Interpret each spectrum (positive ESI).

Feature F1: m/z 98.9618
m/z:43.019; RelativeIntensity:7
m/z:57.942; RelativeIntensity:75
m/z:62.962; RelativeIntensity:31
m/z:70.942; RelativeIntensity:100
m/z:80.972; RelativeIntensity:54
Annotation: Reads as inorganic or metal-containing ion.

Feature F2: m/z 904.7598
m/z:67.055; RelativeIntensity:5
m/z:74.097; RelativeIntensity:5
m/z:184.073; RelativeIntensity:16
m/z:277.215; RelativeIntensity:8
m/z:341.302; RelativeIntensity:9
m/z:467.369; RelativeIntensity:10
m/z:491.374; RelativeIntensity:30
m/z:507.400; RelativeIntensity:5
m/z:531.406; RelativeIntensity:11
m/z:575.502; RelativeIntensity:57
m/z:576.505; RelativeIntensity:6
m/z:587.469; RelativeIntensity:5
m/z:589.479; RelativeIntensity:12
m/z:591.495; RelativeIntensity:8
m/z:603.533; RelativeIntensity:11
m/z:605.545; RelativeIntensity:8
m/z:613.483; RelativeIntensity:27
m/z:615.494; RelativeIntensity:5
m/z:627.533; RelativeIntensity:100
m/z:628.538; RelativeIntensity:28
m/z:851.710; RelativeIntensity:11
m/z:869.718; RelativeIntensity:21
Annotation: Best ion formula, uncertain: C55H102NO8+.
Fragment ions: m/z 869.718 C55H97O7+ (loss of H2O + NH3) | m/z 851.710 C55H95O6+ (loss of 2 H2O + NH3) | m/z 627.533 C41H71O4+ | m/z 615.494 C39H67O5+ | m/z 605.545 C39H73O4+ | m/z 603.533 C39H71O4+ | m/z 591.495 C37H67O5+ | m/z 589.479 C37H65O5+ | m/z 587.469 C37H63O5+ | m/z 575.502 C37H67O4+ | m/z 531.406 C33H55O5+ | m/z 507.400 C31H55O5+ | m/z 491.374 C30H51O5+ | m/z 341.302 C21H41O3+ | m/z 277.215 C18H29O2+ | m/z 184.073 C9H12O4+• | m/z 67.055 C5H7+

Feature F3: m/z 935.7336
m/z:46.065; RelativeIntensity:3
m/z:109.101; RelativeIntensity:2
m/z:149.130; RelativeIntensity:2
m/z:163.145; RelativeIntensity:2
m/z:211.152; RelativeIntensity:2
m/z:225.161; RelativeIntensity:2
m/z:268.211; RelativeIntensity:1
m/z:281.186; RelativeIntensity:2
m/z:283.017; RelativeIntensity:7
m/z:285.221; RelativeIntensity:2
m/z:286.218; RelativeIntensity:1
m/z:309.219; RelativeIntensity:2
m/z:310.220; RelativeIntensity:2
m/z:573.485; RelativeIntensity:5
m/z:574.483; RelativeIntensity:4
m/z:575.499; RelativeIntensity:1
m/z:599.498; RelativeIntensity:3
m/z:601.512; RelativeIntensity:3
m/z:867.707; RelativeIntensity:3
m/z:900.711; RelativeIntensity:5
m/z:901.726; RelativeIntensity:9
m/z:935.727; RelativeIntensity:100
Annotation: Small ions: 109.101 C8H13+, 46.065 C2H8N+.

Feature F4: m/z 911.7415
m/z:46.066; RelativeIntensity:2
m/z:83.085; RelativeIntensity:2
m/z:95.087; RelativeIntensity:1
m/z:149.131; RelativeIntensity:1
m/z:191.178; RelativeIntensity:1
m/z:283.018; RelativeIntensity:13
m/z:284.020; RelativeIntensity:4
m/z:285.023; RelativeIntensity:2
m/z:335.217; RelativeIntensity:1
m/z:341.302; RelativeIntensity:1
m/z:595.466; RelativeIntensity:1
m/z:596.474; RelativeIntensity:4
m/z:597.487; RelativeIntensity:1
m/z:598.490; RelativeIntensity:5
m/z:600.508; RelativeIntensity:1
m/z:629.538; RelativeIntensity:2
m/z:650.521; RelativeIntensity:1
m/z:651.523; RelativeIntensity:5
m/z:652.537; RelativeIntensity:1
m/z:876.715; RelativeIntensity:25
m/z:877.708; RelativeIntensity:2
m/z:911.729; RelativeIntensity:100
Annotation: Small ions: 83.085 C6H11+, 46.066 C2H8N+.

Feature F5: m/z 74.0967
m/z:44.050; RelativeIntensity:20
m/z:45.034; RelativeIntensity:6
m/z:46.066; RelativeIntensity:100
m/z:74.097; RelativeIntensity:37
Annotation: The ion is C4H12N+. Possibly formed in the source.
Fragment ions: m/z 74.097 C4H12N+ (precursor) | m/z 46.066 C2H8N+ (loss of C2H4) | m/z 44.050 C2H6N+ (loss of C2H6)

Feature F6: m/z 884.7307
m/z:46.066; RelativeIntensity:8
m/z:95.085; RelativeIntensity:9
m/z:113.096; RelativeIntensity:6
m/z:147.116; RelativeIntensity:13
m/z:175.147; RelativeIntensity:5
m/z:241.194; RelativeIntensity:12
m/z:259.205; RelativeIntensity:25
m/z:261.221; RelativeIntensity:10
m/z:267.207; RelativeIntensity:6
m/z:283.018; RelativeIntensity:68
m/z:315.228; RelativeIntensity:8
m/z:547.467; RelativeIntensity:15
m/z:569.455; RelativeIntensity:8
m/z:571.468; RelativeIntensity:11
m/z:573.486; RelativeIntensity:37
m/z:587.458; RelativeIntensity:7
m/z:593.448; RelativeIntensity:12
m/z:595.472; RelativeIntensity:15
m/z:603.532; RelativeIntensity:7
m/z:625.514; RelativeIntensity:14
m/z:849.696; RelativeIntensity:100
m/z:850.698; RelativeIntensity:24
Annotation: Neutral losses: H2O + NH3 to 849.696. Small ions: 95.085 C7H11+, 46.066 C2H8N+.

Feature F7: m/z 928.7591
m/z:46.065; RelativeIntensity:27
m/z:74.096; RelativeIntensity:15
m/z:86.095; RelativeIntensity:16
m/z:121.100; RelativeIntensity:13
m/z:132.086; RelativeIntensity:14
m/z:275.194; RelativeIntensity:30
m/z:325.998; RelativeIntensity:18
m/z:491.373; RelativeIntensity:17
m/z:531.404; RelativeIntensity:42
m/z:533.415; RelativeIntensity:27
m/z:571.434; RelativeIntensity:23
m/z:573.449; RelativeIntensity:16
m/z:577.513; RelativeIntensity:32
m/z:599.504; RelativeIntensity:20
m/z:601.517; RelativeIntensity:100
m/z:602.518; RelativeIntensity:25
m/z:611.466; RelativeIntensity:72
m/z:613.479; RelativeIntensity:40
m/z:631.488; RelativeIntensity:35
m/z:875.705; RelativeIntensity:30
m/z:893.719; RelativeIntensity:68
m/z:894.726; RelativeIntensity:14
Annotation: Best ion formula, uncertain: C57H102NO8+.
Fragment ions: m/z 894.726 C57H98O7+• | m/z 893.719 C57H97O7+ (loss of H2O + NH3) | m/z 875.705 C57H95O6+ (loss of 2 H2O + NH3) | m/z 631.488 C39H67O6+ | m/z 613.479 C39H65O5+ | m/z 611.466 C39H63O5+ | m/z 601.517 C39H69O4+ | m/z 599.504 C39H67O4+ | m/z 573.449 C36H61O5+ | m/z 571.434 C36H59O5+ | m/z 533.415 C33H57O5+ | m/z 531.404 C33H55O5+ | m/z 491.373 C30H51O5+ | m/z 121.100 C9H13+

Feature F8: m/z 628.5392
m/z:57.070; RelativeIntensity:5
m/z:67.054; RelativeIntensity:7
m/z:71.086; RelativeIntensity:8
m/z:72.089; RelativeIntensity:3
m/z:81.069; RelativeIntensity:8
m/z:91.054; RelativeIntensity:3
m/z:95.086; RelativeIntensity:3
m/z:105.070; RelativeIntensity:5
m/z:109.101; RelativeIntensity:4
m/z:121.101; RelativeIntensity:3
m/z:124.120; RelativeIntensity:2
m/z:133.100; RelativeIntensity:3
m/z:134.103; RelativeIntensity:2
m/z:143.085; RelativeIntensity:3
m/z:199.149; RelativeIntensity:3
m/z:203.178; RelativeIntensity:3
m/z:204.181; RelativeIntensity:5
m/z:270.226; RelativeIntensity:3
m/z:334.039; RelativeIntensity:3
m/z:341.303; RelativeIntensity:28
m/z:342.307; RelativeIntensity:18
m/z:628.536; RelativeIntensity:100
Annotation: Small ions: 143.085 C11H11+, 121.101 C9H13+, 109.101 C8H13+, 105.070 C8H9+, 95.086 C7H11+, 91.054 C7H7+, 71.086 C5H11+, 67.054 C5H7+, 57.070 C4H9+.

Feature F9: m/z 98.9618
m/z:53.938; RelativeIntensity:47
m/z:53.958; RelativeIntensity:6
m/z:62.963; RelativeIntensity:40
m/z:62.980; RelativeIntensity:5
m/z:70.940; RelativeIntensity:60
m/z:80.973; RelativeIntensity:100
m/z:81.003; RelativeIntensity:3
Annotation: Reads as inorganic or metal-containing ion.

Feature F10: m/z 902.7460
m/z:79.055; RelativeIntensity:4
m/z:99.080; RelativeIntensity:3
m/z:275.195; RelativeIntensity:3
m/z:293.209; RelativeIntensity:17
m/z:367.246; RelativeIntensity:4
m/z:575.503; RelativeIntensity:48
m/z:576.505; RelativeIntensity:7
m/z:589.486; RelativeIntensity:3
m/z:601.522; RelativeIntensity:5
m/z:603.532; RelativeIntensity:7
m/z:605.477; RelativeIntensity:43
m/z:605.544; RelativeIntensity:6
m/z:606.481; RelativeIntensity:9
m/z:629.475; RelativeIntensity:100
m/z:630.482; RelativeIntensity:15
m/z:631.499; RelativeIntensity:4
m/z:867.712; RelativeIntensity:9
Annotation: Best ion formula, uncertain: C55H100NO8+.
Fragment ions: m/z 867.712 C55H95O7+ (loss of H2O + NH3) | m/z 630.482 C39H66O6+• | m/z 629.475 C39H65O6+ | m/z 605.477 C37H65O6+ | m/z 603.532 C39H71O4+ | m/z 601.522 C39H69O4+ | m/z 575.503 C37H67O4+ | m/z 293.209 C18H29O3+

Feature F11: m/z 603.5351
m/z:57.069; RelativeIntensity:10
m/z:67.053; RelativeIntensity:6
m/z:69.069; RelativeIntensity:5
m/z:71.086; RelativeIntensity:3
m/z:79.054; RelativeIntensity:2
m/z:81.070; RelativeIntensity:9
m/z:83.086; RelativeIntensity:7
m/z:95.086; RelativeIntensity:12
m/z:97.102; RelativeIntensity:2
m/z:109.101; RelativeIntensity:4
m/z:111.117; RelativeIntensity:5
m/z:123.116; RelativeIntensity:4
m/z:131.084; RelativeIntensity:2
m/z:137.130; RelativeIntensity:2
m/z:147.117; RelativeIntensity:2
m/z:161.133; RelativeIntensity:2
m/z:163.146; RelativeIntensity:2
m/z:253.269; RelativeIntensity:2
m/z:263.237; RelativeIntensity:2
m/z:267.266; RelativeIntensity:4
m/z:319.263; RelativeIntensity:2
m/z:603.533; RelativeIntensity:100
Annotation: C39H71O4+; most likely C39H72O5 as [M+H-H2O]+. No structure assigned.
Fragment ions: m/z 603.533 C39H71O4+ (precursor) | m/z 319.263 C21H35O2+ | m/z 267.266 C18H35O+ | m/z 263.237 C18H31O+ | m/z 161.133 C12H17+ | m/z 147.117 C11H15+ | m/z 131.084 C10H11+ | m/z 123.116 C9H15+ | m/z 111.117 C8H15+ | m/z 109.101 C8H13+ | m/z 97.102 C7H13+ | m/z 95.086 C7H11+ | m/z 83.086 C6H11+ | m/z 81.070 C6H9+ | m/z 79.054 C6H7+ | m/z 71.086 C5H11+ | m/z 69.069 C5H9+ | m/z 67.053 C5H7+ | m/z 57.069 C4H9+

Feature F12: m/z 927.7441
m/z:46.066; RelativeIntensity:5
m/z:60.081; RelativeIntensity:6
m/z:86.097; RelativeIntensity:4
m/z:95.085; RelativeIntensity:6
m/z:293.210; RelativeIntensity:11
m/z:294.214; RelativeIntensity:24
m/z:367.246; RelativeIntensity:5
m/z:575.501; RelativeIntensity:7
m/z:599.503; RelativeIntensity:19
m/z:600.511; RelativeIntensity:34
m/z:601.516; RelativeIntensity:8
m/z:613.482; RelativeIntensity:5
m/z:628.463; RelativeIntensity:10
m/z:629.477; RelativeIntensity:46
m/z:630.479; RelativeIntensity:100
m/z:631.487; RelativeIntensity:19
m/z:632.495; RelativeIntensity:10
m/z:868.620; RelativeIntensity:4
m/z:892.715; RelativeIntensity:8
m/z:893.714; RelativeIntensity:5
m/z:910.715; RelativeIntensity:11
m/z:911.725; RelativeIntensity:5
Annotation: Neutral losses: NH3 to 910.715. Small ions: 60.081 C3H10N+, 46.066 C2H8N+.

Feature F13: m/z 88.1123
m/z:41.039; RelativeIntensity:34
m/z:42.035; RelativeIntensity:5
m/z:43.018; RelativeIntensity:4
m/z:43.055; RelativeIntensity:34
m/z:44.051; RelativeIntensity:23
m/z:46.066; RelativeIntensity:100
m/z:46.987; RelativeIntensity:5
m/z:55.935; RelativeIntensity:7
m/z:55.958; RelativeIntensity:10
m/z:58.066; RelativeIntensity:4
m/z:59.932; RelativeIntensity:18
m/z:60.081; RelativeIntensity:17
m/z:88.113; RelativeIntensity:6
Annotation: C5H14N+; most likely C5H13N as [M+H]+. No structure assigned.
Chance of each structure for C5H13N [M+H]+: N-ethylpropan-1-amine, CCCNCC (16%) | N,N-dimethylpropan-1-amine, CCCN(C)C (8%) | N-ethylpropan-2-amine, CCNC(C)C (4%) | methanidyl-methyl-propan-2-ylazanium, [CH2-][NH+](C)C(C)C (3%) | other (69%)
Fragment ions: m/z 88.113 C5H14N+ (precursor) | m/z 60.081 C3H10N+ (loss of C2H4) | m/z 46.066 C2H8N+ (loss of C3H6) | m/z 43.055 C3H7+ (loss of C2H7N) | m/z 41.039 C3H5+ (loss of C2H9N)

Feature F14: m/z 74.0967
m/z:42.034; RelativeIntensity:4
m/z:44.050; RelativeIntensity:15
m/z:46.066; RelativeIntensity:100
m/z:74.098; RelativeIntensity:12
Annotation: The ion is C4H12N+. Possibly formed in the source.
Fragment ions: m/z 74.098 C4H12N+ (precursor) | m/z 46.066 C2H8N+ (loss of C2H4) | m/z 44.050 C2H6N+ (loss of C2H6)

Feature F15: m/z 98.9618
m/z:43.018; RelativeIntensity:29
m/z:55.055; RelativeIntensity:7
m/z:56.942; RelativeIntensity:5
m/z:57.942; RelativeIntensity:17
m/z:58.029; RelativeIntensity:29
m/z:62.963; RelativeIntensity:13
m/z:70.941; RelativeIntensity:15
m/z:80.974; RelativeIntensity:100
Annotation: Reads as inorganic or metal-containing ion.

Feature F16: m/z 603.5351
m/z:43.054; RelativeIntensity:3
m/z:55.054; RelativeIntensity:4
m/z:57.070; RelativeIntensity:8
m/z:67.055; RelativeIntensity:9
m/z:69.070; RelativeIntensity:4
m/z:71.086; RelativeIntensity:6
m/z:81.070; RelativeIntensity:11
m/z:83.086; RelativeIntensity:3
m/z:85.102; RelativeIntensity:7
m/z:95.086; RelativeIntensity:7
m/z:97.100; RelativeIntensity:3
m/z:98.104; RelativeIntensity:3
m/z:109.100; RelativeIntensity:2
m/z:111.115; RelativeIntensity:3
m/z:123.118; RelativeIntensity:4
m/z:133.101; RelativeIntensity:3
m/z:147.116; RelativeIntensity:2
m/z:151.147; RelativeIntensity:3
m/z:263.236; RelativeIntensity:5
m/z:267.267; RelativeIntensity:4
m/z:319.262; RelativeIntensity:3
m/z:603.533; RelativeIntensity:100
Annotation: C39H71O4+; most likely C39H72O5 as [M+H-H2O]+. No structure assigned.
Fragment ions: m/z 603.533 C39H71O4+ (precursor) | m/z 319.262 C21H35O2+ | m/z 267.267 C18H35O+ | m/z 263.236 C18H31O+ | m/z 151.147 C11H19+ | m/z 147.116 C11H15+ | m/z 133.101 C10H13+ | m/z 123.118 C9H15+ | m/z 111.115 C8H15+ | m/z 109.100 C8H13+ | m/z 97.100 C7H13+ | m/z 95.086 C7H11+ | m/z 83.086 C6H11+ | m/z 81.070 C6H9+ | m/z 71.086 C5H11+ | m/z 69.070 C5H9+ | m/z 67.055 C5H7+ | m/z 57.070 C4H9+ | m/z 55.054 C4H7+ | m/z 43.054 C3H7+

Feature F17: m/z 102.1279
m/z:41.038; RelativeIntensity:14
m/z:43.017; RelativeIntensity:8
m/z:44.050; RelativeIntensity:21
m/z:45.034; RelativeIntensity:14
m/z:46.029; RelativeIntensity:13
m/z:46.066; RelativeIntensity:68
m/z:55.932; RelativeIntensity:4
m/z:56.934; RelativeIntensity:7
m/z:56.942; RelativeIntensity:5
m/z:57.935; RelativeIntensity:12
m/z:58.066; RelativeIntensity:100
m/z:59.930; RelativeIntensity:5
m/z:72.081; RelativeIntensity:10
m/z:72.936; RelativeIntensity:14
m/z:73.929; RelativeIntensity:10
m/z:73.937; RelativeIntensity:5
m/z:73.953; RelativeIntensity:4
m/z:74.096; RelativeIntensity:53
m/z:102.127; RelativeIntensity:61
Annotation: Likely Triethylamine, CCN(CC)CC (C6H15N, [M+H]+).
Chance of each structure for C6H15N [M+H]+: Triethylamine, CCN(CC)CC (79%) | other (21%)
Fragment ions: m/z 102.127 C6H16N+ (precursor) | m/z 74.096 C4H12N+ (loss of C2H4) | m/z 72.081 C4H10N+ (loss of C2H6) | m/z 58.066 C3H8N+ (loss of C3H8) | m/z 46.066 C2H8N+ (loss of C4H8) | m/z 44.050 C2H6N+ (loss of C4H10) | m/z 41.038 C3H5+ (loss of C3H11N)

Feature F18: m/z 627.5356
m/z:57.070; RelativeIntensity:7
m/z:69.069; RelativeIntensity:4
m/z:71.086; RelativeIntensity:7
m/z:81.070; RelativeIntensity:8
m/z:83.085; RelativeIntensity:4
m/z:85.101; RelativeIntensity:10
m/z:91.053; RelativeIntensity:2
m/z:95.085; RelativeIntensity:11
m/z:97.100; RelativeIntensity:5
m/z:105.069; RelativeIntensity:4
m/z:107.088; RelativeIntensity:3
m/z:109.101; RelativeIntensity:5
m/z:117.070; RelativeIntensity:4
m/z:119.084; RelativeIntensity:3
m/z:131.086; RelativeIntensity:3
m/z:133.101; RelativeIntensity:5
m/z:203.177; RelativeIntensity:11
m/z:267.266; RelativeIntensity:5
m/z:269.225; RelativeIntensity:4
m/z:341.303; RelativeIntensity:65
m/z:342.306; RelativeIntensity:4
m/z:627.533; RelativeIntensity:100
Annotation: Small ions: 133.101 C10H13+, 117.070 C9H9+, 109.101 C8H13+, 105.069 C8H9+, 97.100 C7H13+, 95.085 C7H11+, 85.101 C6H13+, 83.085 C6H11+, 81.070 C6H9+, 71.086 C5H11+, 69.069 C5H9+, 57.070 C4H9+.

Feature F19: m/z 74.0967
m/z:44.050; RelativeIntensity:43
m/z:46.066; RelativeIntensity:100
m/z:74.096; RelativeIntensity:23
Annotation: The ion is C4H12N+. Class: Organonitrogen compounds. This scan alone may not settle the call.
Fragment ions: m/z 74.096 C4H12N+ (precursor) | m/z 46.066 C2H8N+ (loss of C2H4) | m/z 44.050 C2H6N+ (loss of C2H6)

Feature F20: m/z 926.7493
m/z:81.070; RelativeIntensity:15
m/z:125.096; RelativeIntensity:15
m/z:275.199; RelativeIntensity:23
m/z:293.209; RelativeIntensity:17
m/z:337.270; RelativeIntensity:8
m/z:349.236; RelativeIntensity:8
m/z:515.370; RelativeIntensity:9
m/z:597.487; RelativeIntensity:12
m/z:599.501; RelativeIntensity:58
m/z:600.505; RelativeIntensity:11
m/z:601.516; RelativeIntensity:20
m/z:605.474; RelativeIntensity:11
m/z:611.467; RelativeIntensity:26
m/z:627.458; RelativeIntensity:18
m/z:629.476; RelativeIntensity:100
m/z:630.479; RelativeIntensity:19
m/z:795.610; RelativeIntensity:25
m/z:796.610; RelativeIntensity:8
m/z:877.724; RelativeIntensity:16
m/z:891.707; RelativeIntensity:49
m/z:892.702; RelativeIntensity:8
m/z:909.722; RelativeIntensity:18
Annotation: Best ion formula, uncertain: C57H100NO8+.
Fragment ions: m/z 909.722 C57H97O8+ (loss of NH3) | m/z 892.702 C56H94NO7+ (loss of CH6O) | m/z 891.707 C57H95O7+ (loss of H2O + NH3) | m/z 796.610 C49H82NO7+ | m/z 795.610 C50H83O7+ | m/z 629.476 C39H65O6+ | m/z 627.458 C39H63O6+ | m/z 611.467 C39H63O5+ | m/z 605.474 C37H65O6+ | m/z 601.516 C39H69O4+ | m/z 599.501 C39H67O4+ | m/z 597.487 C39H65O4+ | m/z 515.370 C32H51O5+ | m/z 349.236 C21H33O4+ | m/z 293.209 C18H29O3+ | m/z 275.199 C18H27O2+ | m/z 125.096 C8H13O+ | m/z 81.070 C6H9+

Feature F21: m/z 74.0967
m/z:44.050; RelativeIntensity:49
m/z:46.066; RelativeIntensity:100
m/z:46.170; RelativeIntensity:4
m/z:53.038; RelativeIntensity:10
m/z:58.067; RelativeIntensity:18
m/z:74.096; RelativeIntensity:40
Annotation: The ion is C4H12N+. Possibly formed in the source.
Fragment ions: m/z 74.096 C4H12N+ (precursor) | m/z 46.066 C2H8N+ (loss of C2H4) | m/z 44.050 C2H6N+ (loss of C2H6)

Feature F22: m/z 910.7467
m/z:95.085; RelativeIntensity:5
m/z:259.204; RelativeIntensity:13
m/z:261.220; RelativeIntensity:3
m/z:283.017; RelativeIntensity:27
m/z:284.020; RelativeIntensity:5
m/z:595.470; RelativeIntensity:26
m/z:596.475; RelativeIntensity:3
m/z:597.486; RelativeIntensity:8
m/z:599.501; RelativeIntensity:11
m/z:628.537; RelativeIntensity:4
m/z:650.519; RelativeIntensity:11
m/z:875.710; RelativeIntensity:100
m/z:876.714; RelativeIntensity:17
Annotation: Best ion formula, uncertain: C57H100NO7+.
Fragment ions: m/z 875.710 C57H95O6+ (loss of H2O + NH3) | m/z 599.501 C39H67O4+ | m/z 597.486 C39H65O4+ | m/z 595.470 C39H63O4+ | m/z 259.204 C18H27O+ | m/z 95.085 C7H11+

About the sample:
Source: Homo sapiens
Mass spectrometer: 6545 Q-TOF LC/MS
Study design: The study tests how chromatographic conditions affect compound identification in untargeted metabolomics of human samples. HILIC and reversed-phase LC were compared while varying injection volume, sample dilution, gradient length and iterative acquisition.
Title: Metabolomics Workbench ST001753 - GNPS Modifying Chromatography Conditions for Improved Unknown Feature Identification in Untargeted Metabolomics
